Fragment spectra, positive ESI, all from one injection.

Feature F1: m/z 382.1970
223.1077;100.0 [C11H15N2O3+]
136.0757;41.9 [C8H10NO+]
86.0965;21.2 [C5H12N+]
84.0809;14.7 [C5H10N+]
178.0863;13.5 [C10H12NO2+]
87.0553;12.8 [C3H7N2O+]
251.1027;12.7 [C12H15N2O4+]
110.0713;11.1 [C5H8N3+]
70.0654;9.3 [C4H8N+]
72.0811;7.6 [C4H10N+]
251.1499;7.1 [C11H23O6+]
224.1111;6.3
382.1951;5.9 [C18H28N3O6+ precursor]
132.1018;5.8 [C6H14NO2+]
120.0808;5.4 [C8H10N+]
160.0754;5.2 [C10H10NO+]
60.0448;5.1 [C2H6NO+]
130.0864;4.4 [C6H12NO2+]
Call: Tentatively Ser-Tyr-Ile, CCC(C)C(NC(=O)C(Cc1ccc(O)cc1)NC(=O)C(N)CO)C(=O)O or a related isomer (C18H27N3O6, [M+H]+). Class: Polypeptides. Estimated probability 0.52. Observed at 2.3 min.
Chance of each structure for C18H27N3O6 [M+H]+: 0.17 Ser-Tyr-Ile, CCC(C)C(NC(=O)C(Cc1ccc(O)cc1)NC(=O)C(N)CO)C(=O)O; 0.13 Ser-Tyr-Leu, CC(C)CC(NC(=O)C(Cc1ccc(O)cc1)NC(=O)C(N)CO)C(=O)O; 0.70 other

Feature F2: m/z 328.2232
70.0654;100.0 [C4H8N+]
169.1336;37.2 [C9H17N2O+]
215.1392;34.3 [C10H19N2O3+]
136.0758;28.5 [C8H10NO+]
86.0965;23.6 [C5H12N+]
183.1493;18.1 [C10H19N2O+]
328.2228;16.9 [C16H30N3O4+ precursor]
197.1289;16.8 [C10H17N2O2+]
84.0809;16.7 [C5H10N+]
72.0810;13.9 [C4H10N+]
211.1441;11.2 [C11H19N2O2+]
132.0768;5.9 [C4H10N3O2+]
229.1547;5.6 [C11H21N2O3+]
120.0807;5.1 [C8H10N+]
110.0714;5.0 [C5H8N3+]
116.0706;4.9 [C5H10NO2+]
231.1705;4.9 [C11H23N2O3+]
129.1023;4.7 [C6H13N2O+]
Call: Tentatively CCC(C)C(NC(=O)C1CCCN1C(=O)C(N)C(C)C)C(=O)O or a related isomer (C16H29N3O4, [M+H]+). Estimated probability 0.52. Observed at 2.3 min.
Chance of each structure for C16H29N3O4 [M+H]+: 0.28 Ile-Pro-Val, CCC(C)C(N)C(=O)N1CCCC1C(=O)NC(C(=O)O)C(C)C; 0.10 Leu-Pro-Val, CC(C)CC(N)C(=O)N1CCCC1C(=O)NC(C(=O)O)C(C)C; 0.03 CCC(C)C(NC(=O)C1CCCN1C(=O)C(N)C(C)C)C(=O)O; 0.59 other

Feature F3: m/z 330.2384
72.0810;100.0 [C4H10N+]
171.1492;67.8 [C9H19N2O+]
86.0965;28.7 [C5H12N+]
199.1440;27.5 [C10H19N2O2+]
185.1649;24.2 [C10H21N2O+]
213.1597;8.5 [C11H21N2O2+]
231.1703;6.1 [C11H23N2O3+]
Call: Likely formula C16H31N3O4 ([M+H]+, ion C16H32N3O4+). Estimated probability 0.99. Observed at 2.5 min.
Chance of each structure for C16H31N3O4 [M+H]+: 0.29 Val-Val-Leu, CC(C)CC(NC(=O)C(NC(=O)C(N)C(C)C)C(C)C)C(=O)O; 0.18 Val-Val-Ile, CCC(C)C(NC(=O)C(NC(=O)C(N)C(C)C)C(C)C)C(=O)O; 0.53 other

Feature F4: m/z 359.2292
200.1394;100.0 [C9H18N3O2+]
86.0965;70.7 [C5H12N+]
155.1179;23.0 [C8H15N2O+]
183.1129;20.1 [C9H15N2O2+]
228.1344;18.4 [C10H18N3O3+]
141.1022;14.5 [C7H13N2O+]
132.1019;6.2 [C6H14NO2+]
249.1093;4.7
87.0553;4.5 [C3H7N2O+]
201.1426;4.4
70.0654;4.0 [C4H8N+]
Call: Tentatively Asn-Leu-Ile, CCC(C)C(NC(=O)C(CC(C)C)NC(=O)C(N)CC(N)=O)C(=O)O or a related isomer (C16H30N4O5, [M+H]+). Class: Polypeptides. Estimated probability 0.52. Observed at 2.6 min.

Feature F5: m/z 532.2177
473.1443;100.0 [C24H25O10+]
319.0811;86.7 [C16H15O7+]
225.0759;55.2 [C11H13O5+]
86.0965;42.5 [C5H12N+]
275.0549;39.1 [C14H11O6+]
70.0654;28.1 [C4H8N+]
532.2171;23.2 [C27H34NO10+ precursor]
231.0653;22.6 [C13H11O4+]
429.1180;20.8 [C22H21O9+]
181.0495;19.1 [C9H9O4+]
73.0287;18.8 [C3H5O2+]
84.0809;15.2 [C5H10N+]
72.0810;13.5 [C4H10N+]
474.1478;12.5
120.0809;11.8 [C8H10N+]
143.0340;11.2 [C6H7O4+]
180.1021;9.8 [C10H14NO2+]
304.0576;9.5
Call: Ion formula probably C27H34NO10+. Estimated probability 0.59. Observed at 2.9 min.

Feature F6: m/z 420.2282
295.1432;100.0 [C18H19N2O2+]
180.1018;38.4 [C10H14NO2+]
420.2272;14.7 [C25H30N3O3+ precursor]
126.0913;12.8 [C7H12NO+]
83.0856;9.5 [C6H11+]
296.1466;9.4
181.1053;7.4
278.1016;5.4
206.0815;4.7 [C11H12NO3+]
55.0547;4.5 [C4H7+]
266.1021;4.2
Call: Ion formula probably C25H30N3O3+. A better scan would help confirm this. Estimated probability 0.65. Observed at 3.9 min.

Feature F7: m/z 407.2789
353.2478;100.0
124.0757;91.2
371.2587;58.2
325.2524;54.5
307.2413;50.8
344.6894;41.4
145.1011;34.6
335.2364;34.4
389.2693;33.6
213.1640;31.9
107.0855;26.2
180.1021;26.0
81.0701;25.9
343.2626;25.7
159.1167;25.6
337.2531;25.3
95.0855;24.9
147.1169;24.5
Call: Mass differences fit H2O to 389.2693, 2 H2O to 371.2587, 3 H2O to 353.2478, CH2O2 + H2O to 343.2626. Fragments with one fitting formula: 159.1167 C12H15+, 147.1169 C11H15+, 145.1011 C11H13+, 107.0855 C8H11+, 95.0855 C7H11+, 81.0701 C6H9+. Observed at 4.0 min.

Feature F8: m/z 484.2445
315.1695;100.0 [C18H23N2O3+]
359.1602;84.8 [C19H23N2O5+]
180.1019;36.9 [C10H14NO2+]
287.1746;29.8 [C17H23N2O2+]
108.0806;23.3 [C7H10N+]
150.0912;16.8 [C9H12NO+]
81.0700;15.5 [C6H9+]
99.0804;14.5 [C6H11O+]
166.0863;13.2 [C9H12NO2+]
345.1446;12.2 [C18H21N2O5+]
360.1645;10.5
452.2506;9.0
85.0648;8.1 [C5H9O+]
316.1728;8.1
145.1010;6.7 [C11H13+]
168.1016;5.9 [C9H14NO2+]
126.0911;5.7 [C7H12NO+]
395.2975;5.5
Call: Likely formula C26H33N3O6 ([M+H]+, ion C26H34N3O6+). Estimated probability 0.72. Observed at 4.4 min.

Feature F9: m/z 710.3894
343.1652;100.0 [C19H23N2O4+]
303.1695;39.6 [C17H23N2O3+]
180.1018;34.0 [C10H14NO2+]
331.1650;18.4 [C18H23N2O4+]
585.3062;16.4 [C34H41N4O5+]
344.1701;12.1
243.1488;7.8 [C15H19N2O+]
456.2482;7.4 [C25H34N3O5+]
460.2218;6.8 [C27H30N3O4+]
293.1268;6.6
126.0913;5.7 [C7H12NO+]
468.2480;5.4 [C26H34N3O5+]
130.0654;5.0 [C9H8N+]
710.3878;4.7 [C41H52N5O6+ precursor]
83.0856;4.7 [C6H11+]
459.2130;4.6
55.0547;4.6 [C4H7+]
164.0706;4.5 [C9H10NO2+]
Call: Ion formula probably C41H52N5O6+. Estimated probability 0.53. Observed at 4.6 min.

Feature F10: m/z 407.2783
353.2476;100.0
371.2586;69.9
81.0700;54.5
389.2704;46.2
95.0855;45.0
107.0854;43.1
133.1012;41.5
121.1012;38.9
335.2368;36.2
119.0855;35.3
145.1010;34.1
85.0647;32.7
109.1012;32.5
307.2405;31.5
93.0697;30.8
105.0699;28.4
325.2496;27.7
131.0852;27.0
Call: Mass differences fit 2 H2O to 371.2586, 3 H2O to 353.2476. Fragments with one fitting formula: 145.1010 C11H13+, 133.1012 C10H13+, 131.0852 C10H11+, 121.1012 C9H13+, 119.0855 C9H11+, 109.1012 C8H13+, 107.0854 C8H11+, 105.0699 C8H9+, 95.0855 C7H11+, 93.0697 C7H9+, 81.0700 C6H9+. Observed at 4.6 min.

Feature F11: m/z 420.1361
295.0919;100.0 [C19H13F2O+]
127.0354;65.0
420.1366;57.4 [C20H20F2N3O5+ precursor]
122.0964;25.6 [C8H12N+]
295.1414;18.3
247.1803;16.9
295.1992;8.9
164.1069;7.0 [C10H14NO+]
296.0954;6.6
377.1310;6.2 [C19H19F2N2O4+]
130.0649;5.3 [C9H8N+]
374.2806;4.8
126.0913;4.4 [C7H12NO+]
168.1018;4.1 [C9H14NO2+]
Call: Likely Dolutegravir, CC1CCOC2Cn3cc(C(=O)NCc4ccc(F)cc4F)c(=O)c(O)c3C(=O)N12 (C20H19F2N3O5, [M+H]+). Class: Pyridines and derivatives. Estimated probability 0.82. Observed at 4.7 min.
Chance of each structure for C20H19F2N3O5 [M+H]+: 0.82 Dolutegravir, CC1CCOC2Cn3cc(C(=O)NCc4ccc(F)cc4F)c(=O)c(O)c3C(=O)N12; 0.05 COc1c2n(cc(C(=O)NCc3ccc(F)cc3F)c1=O)CC1OCC(C)N1C2=O; 0.13 other

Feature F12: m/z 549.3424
300.1823;100.0 [C18H24N2O2+•]
549.3472;70.0 [C32H45N4O4+ precursor]
301.1899;60.2 [C18H25N2O2+]
180.1018;50.2 [C10H14NO2+]
299.1746;40.4 [C18H23N2O2+]
424.2589;37.3 [C25H34N3O3+]
426.2746;23.6 [C25H36N3O3+]
425.2664;14.5
257.1649;11.9 [C16H21N2O+]
81.0701;11.7 [C6H9+]
134.0965;11.1 [C9H12N+]
166.0865;11.0 [C9H12NO2+]
136.1116;8.9 [C9H14N+]
83.0858;7.9 [C6H11+]
126.0915;7.6 [C7H12NO+]
124.0758;7.5 [C7H10NO+]
302.1939;7.5
55.0548;5.7 [C4H7+]
Call: Likely formula C32H44N4O4 ([M+H]+, ion C32H45N4O4+). Class: Tetrapyrroles and derivatives. Estimated probability 0.70. Observed at 4.8 min.

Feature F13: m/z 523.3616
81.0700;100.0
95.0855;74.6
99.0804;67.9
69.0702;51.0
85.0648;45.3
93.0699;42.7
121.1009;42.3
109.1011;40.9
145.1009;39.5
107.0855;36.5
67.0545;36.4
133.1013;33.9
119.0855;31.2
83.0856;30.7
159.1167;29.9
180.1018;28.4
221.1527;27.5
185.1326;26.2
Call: Fragments with one fitting formula: 159.1167 C12H15+, 145.1009 C11H13+, 133.1013 C10H13+, 121.1009 C9H13+, 119.0855 C9H11+, 109.1011 C8H13+, 107.0855 C8H11+, 95.0855 C7H11+, 93.0699 C7H9+, 83.0856 C6H11+, 81.0700 C6H9+, 69.0702 C5H9+, 67.0545 C5H7+. Observed at 4.9 min.

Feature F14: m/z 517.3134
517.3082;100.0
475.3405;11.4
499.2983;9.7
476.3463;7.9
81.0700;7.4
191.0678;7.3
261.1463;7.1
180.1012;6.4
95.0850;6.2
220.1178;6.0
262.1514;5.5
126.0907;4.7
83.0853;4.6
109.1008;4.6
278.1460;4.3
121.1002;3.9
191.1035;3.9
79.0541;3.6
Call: Fragments with one fitting formula: 109.1008 C8H13+, 95.0850 C7H11+, 83.0853 C6H11+, 81.0700 C6H9+, 79.0541 C6H7+. Observed at 5.0 min.

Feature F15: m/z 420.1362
295.0919;100.0 [C19H13F2O+]
127.0354;65.6
420.1366;57.5 [C20H20F2N3O5+ precursor]
130.0651;20.6 [C9H8N+]
290.1574;13.6 [C17H20F2N2+•]
131.0686;11.2
401.3415;9.0
295.1395;6.7
377.1304;6.6 [C19H19F2N2O4+]
296.0953;6.1
81.0700;5.8 [C6H9+]
95.0855;5.7 [C7H11+]
289.1542;5.1
107.0855;4.5 [C8H11+]
109.1012;4.2 [C8H13+]
135.1168;4.1 [C10H15+]
Call: Likely Dolutegravir, CC1CCOC2Cn3cc(C(=O)NCc4ccc(F)cc4F)c(=O)c(O)c3C(=O)N12 (C20H19F2N3O5, [M+H]+). Class: Pyridines and derivatives. Estimated probability 0.78. Observed at 5.2 min.
Chance of each structure for C20H19F2N3O5 [M+H]+: 0.78 Dolutegravir, CC1CCOC2Cn3cc(C(=O)NCc4ccc(F)cc4F)c(=O)c(O)c3C(=O)N12; 0.06 COc1c2n(cc(C(=O)NCc3ccc(F)cc3F)c1=O)CC1OCC(C)N1C2=O; 0.04 CC1COC2(C)Cn3cc(C(=O)NCc4ccc(F)cc4F)c(=O)c(O)c3C(=O)N12; 0.12 other

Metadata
Organism: Homo sapiens
Instrument: Q Exactive
Material: stool
Method: C18 RP UHPLC positive, Q Exactive
Treatment: stored dry (no buffer)
Title: Neurogerm Core buffer-stored samples.
MassIVE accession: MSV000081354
